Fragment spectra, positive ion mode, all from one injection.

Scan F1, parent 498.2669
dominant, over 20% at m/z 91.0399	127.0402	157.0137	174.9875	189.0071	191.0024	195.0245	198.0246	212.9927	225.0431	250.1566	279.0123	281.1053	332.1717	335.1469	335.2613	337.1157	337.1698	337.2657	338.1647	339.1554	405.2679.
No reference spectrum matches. No confident formula. tR 11.7 min.

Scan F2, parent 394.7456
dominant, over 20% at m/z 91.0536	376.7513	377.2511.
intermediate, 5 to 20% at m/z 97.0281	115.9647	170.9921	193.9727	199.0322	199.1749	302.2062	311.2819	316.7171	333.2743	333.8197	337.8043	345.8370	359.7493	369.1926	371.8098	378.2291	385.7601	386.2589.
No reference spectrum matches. No confident formula. Small ions: 97.0281 C5H5O2+, 91.0536 C7H7+. Commonly read as 91.0536 (benzyl or tropylium), though other structures fit. tR 11.8 min.

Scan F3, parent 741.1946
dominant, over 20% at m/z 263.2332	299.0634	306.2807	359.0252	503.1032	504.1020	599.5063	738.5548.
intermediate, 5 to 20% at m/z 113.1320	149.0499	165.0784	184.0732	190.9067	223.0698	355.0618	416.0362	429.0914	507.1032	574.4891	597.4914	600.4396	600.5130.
Reads as siloxane background ion. A better scan would help confirm this. Estimated probability 0.93. tR 12.6 min.

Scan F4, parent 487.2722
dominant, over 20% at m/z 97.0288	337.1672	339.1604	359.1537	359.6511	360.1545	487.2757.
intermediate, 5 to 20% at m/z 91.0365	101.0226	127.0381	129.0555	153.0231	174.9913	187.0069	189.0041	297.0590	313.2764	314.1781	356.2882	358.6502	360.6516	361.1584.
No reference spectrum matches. No confident formula. Small ions: 101.0226 C4H5O3+, 97.0288 C5H5O2+. tR 12.7 min.

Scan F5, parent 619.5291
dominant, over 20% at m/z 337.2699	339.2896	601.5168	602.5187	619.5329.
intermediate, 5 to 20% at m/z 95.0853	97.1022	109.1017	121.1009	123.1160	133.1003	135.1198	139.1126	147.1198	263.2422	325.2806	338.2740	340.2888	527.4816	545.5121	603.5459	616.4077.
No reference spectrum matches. No confident formula. Losses from the precursor: H2O to 601.5168. Small ions: 121.1009 C9H13+, 95.0853 C7H11+. tR 12.7 min.

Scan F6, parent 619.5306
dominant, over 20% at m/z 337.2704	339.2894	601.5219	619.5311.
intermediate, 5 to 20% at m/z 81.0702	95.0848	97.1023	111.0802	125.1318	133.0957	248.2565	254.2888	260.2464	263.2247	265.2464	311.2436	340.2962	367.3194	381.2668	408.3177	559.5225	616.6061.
Fragment formulas: 339.2894 C21H39O3+, 111.0802 C7H11O+, 95.0848 C7H11+, 81.0702 C6H9+. Tentative composition C39H71O5+. tR 13.5 min.

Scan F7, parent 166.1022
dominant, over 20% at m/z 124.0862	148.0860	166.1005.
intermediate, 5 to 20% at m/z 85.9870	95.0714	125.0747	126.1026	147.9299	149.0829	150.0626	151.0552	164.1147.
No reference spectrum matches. No confident formula. tR 14.5 min.

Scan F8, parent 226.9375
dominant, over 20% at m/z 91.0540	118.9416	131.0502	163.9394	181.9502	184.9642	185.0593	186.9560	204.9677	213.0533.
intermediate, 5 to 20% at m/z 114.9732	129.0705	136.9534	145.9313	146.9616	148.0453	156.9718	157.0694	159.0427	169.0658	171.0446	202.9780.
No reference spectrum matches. No confident formula. tR 15.0 min.

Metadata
Organism: Citrus sinensis
Instrument: maXis 4G
Study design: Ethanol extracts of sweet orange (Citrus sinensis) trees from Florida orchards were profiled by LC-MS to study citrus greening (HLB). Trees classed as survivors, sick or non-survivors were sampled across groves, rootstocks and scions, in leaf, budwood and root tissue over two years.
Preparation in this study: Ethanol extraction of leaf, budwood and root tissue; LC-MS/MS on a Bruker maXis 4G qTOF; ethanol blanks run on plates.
Setting: orchard grove
Strain: Parson Brown scion
Material: Budwood
Genotype: rootstock Sour Orange
Health: Non-Survivor
Disease rating: 1
Extract: ethanol
Project: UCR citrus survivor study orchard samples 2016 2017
